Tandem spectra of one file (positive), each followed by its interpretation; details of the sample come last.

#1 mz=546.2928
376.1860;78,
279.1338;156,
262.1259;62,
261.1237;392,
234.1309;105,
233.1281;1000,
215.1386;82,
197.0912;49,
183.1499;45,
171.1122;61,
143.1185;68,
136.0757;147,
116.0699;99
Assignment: Tentatively CC(N)C(=O)NC(C(=O)N1CCCC1C(=O)NC(Cc1ccc(O)cc1)C(=O)N1CCCC1C(=O)O)C(C)C or a related isomer (C27H39N5O7, [M+H]+). Class: Polypeptides. Retention 3.0 min.
Peak formulas, by exact mass: m/z 116.0699 C5H10NO2+; m/z 136.0757 C8H10NO+; m/z 143.1185 C7H15N2O+; m/z 171.1122 C8H15N2O2+; m/z 183.1499 C10H19N2O+; m/z 197.0912 C9H13N2O3+; m/z 215.1386 C10H19N2O3+; m/z 233.1281 C13H17N2O2+; m/z 261.1237 C14H17N2O3+; m/z 279.1338 C14H19N2O4+; m/z 376.1860 C19H26N3O5+
Candidates for C27H39N5O7 [M+H]+, with the chance of each: CC(N)C(=O)NC(C(=O)N1CCCC1C(=O)NC(Cc1ccc(O)cc1)C(=O)N1CCCC1C(=O)O)C(C)C (0.63); something else (0.37)

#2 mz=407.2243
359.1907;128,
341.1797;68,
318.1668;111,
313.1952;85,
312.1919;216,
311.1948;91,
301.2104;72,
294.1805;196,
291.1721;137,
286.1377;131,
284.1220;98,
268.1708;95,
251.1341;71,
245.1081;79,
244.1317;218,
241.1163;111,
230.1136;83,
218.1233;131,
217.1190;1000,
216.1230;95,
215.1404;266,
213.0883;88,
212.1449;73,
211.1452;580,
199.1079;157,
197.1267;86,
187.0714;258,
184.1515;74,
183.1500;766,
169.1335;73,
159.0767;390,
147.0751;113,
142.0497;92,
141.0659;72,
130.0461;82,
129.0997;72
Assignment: Fragments with one fitting formula: 169.1335 C9H17N2O+, 159.0767 C6H11N2O3+, 142.0497 C6H8NO3+, 141.0659 C6H9N2O2+. No confident formula. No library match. Retention 3.0 min.

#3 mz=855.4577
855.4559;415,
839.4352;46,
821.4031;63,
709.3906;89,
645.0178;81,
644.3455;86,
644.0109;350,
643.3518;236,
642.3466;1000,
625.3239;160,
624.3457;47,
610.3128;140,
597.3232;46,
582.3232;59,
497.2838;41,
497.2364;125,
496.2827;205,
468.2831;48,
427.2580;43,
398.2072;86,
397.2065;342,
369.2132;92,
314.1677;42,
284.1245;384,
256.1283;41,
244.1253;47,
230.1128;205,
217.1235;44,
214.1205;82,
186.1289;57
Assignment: Tentative composition C37H63N10O13+. Retention 3.0 min.
Peak formulas, by exact mass: m/z 230.1128 C9H16N3O4+; m/z 496.2827 C17H38N9O8+; m/z 855.4559 C37H63N10O13+ (precursor)

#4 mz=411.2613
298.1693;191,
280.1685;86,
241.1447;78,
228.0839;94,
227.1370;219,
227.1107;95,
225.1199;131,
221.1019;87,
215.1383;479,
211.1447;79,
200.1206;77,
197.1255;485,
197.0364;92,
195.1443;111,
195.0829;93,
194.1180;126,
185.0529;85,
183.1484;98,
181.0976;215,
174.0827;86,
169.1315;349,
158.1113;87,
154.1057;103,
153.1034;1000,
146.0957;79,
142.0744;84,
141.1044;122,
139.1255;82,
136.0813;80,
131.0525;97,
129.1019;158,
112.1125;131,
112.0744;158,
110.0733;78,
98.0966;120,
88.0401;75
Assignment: Tentative composition C20H35N4O5+. A better scan would help confirm this. Retention 3.0 min.
Peak formulas, by exact mass: m/z 88.0401 C3H6NO2+; m/z 98.0966 C6H12N+; m/z 112.1125 C7H14N+; m/z 129.1019 C6H13N2O+; m/z 146.0957 C10H12N+; m/z 181.0976 C9H13N2O2+; m/z 183.1484 C10H19N2O+; m/z 194.1180 C11H16NO2+; m/z 195.1443 C6H19N4O3+; m/z 197.1255 C5H17N4O4+; m/z 211.1447 C11H19N2O2+; m/z 215.1383 C10H19N2O3+; m/z 225.1199 C6H17N4O5+

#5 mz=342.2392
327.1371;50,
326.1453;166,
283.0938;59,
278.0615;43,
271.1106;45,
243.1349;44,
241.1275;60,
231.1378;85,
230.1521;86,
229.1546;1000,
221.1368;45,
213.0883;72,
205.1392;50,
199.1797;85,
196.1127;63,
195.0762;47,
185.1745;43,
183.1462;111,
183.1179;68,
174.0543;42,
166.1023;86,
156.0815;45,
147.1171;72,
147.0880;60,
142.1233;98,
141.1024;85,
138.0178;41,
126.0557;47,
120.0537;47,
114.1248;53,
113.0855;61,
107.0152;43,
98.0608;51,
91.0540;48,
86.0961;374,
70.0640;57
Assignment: Tentatively diprotin A, CCC(C)C(N)C(=O)N1CCCC1C(=O)NC(C(=O)O)C(C)CC or a related isomer (C17H31N3O4, [M+H]+). Class: Carboxylic acids and derivatives. Retention 3.0 min.
Peak formulas, by exact mass: m/z 86.0961 C5H12N+; m/z 91.0540 C7H7+; m/z 98.0608 C5H8NO+; m/z 126.0557 C6H8NO2+; m/z 138.0178 C6H4NO3+; m/z 141.1024 C7H13N2O+; m/z 142.1233 C8H16NO+; m/z 147.1171 C11H15+; m/z 156.0815 C11H10N+; m/z 174.0543 C10H8NO2+; m/z 196.1127 C14H14N+; m/z 199.1797 C11H23N2O+; m/z 229.1546 C11H21N2O3+; m/z 231.1378 C15H19O2+; m/z 243.1349 C11H19N2O4+ (loss of C6H13N)
Candidates for C17H31N3O4 [M+H]+, with the chance of each: diprotin A, CCC(C)C(N)C(=O)N1CCCC1C(=O)NC(C(=O)O)C(C)CC (0.22); Leu-Pro-Ile, CCC(C)C(NC(=O)C1CCCN1C(=O)C(N)CC(C)C)C(=O)O (0.03); something else (0.75)

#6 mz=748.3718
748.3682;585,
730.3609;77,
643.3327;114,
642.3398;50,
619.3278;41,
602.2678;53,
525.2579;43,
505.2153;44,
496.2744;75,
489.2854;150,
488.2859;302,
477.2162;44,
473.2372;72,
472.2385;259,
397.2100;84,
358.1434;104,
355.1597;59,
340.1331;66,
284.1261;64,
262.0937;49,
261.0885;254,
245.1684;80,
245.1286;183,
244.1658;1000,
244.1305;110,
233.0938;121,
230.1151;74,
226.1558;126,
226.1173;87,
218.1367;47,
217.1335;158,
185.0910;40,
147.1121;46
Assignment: [M+H]+ of C35H53N7O9S; probably CSCCC(NC(=O)C(N)CCC(=O)O)C(=O)N1CCCC1C(=O)NC(Cc1ccccc1)C(=O)N1CCCC1C(=O)NC(CCCCN)C(=O)O or a near isomer. Class: Polypeptides. Retention 3.0 min.
Peak formulas, by exact mass: m/z 147.1121 C6H15N2O2+; m/z 217.1335 C13H17N2O+; m/z 226.1558 C11H20N3O2+; m/z 230.1151 C10H12N7+; m/z 244.1658 C11H22N3O3+; m/z 245.1286 C14H17N2O2+; m/z 261.0885 C14H9N6+; m/z 619.3278 C30H47N6O6S+; m/z 643.3327 C33H47N4O9+; m/z 730.3609 C35H52N7O8S+ (loss of H2O); m/z 748.3682 C35H54N7O9S+ (precursor)
Candidates for C35H53N7O9S [M+H]+, with the chance of each: CSCCC(NC(=O)C(N)CCC(=O)O)C(=O)N1CCCC1C(=O)NC(Cc1ccccc1)C(=O)N1CCCC1C(=O)NC(CCCCN)C(=O)O (0.74); something else (0.26)

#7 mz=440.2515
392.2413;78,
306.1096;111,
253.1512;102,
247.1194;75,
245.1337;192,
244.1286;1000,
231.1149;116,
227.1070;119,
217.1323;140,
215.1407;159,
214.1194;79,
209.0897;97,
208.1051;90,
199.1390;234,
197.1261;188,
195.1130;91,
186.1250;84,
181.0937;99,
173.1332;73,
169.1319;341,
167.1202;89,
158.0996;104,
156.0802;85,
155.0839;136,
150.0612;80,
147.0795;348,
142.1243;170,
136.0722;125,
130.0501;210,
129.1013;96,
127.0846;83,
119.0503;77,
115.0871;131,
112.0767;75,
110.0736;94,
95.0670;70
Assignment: Fragments with one fitting formula: 130.0501 C5H8NO3+, 115.0871 C5H11N2O+. No confident formula. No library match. Retention 3.1 min.

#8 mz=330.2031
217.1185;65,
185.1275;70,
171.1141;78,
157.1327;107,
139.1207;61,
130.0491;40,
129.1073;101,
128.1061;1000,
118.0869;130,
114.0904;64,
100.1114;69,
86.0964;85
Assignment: C15H28N3O5+; most likely C15H27N3O5 as [M+H]+. No structure assigned. A better scan would help confirm this. Retention 3.1 min.
Peak formulas, by exact mass: m/z 86.0964 C5H12N+; m/z 100.1114 C6H14N+; m/z 114.0904 C6H12NO+; m/z 118.0869 C5H12NO2+; m/z 128.1061 C7H14NO+; m/z 130.0491 C5H8NO3+; m/z 157.1327 C8H17N2O+; m/z 217.1185 C9H17N2O4+

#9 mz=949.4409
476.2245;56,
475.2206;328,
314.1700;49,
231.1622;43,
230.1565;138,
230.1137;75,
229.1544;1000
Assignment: Tentative composition C40H69N8O14S2+. Retention 3.1 min.
Peak formulas, by exact mass: m/z 229.1544 C11H21N2O3+; m/z 230.1137 C9H16N3O4+

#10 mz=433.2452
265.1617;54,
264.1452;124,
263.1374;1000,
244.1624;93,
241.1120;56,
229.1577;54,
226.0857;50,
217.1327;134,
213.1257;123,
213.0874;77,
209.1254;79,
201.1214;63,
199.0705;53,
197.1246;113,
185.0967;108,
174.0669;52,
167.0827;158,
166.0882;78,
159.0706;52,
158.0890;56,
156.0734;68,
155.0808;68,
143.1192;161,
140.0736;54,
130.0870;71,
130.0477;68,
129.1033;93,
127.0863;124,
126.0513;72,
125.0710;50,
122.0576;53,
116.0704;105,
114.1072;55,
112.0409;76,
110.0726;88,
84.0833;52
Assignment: Fragments with one fitting formula: 127.0863 C6H11N2O+, 125.0710 C6H9N2O+, 116.0704 C5H10NO2+. No confident formula. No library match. Retention 3.1 min.

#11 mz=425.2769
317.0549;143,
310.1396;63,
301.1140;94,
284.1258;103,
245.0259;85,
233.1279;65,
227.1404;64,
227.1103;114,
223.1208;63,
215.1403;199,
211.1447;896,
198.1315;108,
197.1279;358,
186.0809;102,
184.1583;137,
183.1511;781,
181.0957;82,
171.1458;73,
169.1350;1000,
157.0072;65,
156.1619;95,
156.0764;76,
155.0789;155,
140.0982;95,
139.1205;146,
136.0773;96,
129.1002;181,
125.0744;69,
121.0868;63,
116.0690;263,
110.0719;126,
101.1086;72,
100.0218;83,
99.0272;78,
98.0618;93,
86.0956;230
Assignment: Tentative composition C21H37N4O5+. Retention 3.2 min.

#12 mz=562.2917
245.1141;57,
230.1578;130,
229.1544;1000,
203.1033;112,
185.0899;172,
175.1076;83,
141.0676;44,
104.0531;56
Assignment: C24H44N5O8S+; most likely C24H43N5O8S as [M+H]+. No structure assigned. Retention 3.2 min.
Peak formulas, by exact mass: m/z 104.0531 C4H10NS+; m/z 175.1076 C7H15N2O3+; m/z 185.0899 C6H11N5O2+•; m/z 203.1033 C8H15N2O4+; m/z 229.1544 C11H21N2O3+; m/z 245.1141 C10H17N2O5+

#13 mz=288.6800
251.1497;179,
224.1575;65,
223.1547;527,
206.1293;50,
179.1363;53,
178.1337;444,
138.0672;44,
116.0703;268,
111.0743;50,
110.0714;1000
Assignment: No confident formula. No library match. Retention 3.2 min.

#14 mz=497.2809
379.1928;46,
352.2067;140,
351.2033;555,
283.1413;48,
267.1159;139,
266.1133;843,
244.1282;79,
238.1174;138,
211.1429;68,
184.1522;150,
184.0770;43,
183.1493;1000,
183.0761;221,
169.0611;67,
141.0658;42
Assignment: C23H38N5O7+; most likely C23H37N5O7 as [M+H]+. No structure assigned. Class: Polypeptides. What was isolated is the M+1 isotope of that ion. Retention 3.3 min.

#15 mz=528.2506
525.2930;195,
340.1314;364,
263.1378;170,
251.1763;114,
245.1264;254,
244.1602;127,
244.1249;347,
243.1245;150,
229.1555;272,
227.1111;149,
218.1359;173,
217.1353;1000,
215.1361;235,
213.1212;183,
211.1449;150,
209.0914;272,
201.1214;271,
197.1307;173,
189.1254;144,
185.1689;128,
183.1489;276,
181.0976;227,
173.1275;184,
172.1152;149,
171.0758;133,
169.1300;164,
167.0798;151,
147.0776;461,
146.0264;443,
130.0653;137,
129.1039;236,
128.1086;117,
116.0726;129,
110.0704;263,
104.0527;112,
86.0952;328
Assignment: Fragments with one fitting formula: 171.0758 C7H11N2O3+, 130.0653 C9H8N+. No confident formula. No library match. Retention 3.3 min.

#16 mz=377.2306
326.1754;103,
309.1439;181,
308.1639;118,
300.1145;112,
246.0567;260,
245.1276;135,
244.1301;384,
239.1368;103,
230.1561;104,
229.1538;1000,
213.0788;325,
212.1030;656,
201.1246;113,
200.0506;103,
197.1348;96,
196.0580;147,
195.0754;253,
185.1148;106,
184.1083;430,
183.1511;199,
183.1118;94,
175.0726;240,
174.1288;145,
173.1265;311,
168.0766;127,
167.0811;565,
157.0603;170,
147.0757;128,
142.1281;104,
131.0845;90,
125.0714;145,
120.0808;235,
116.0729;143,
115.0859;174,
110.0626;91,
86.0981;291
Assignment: Fragments with one fitting formula: 168.0766 C7H10N3O2+, 157.0603 C6H9N2O3+, 125.0714 C6H9N2O+, 120.0808 C8H10N+. Often a marker: 120.0808 (phenylalanine immonium); isomers are possible. No confident formula. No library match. Retention 3.3 min.

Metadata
Instrument: maXis
Setting: bioreactor
Treatment: Cholic acid
Time: 3 h
Dataset: Bile Acid Bioreactor Samples
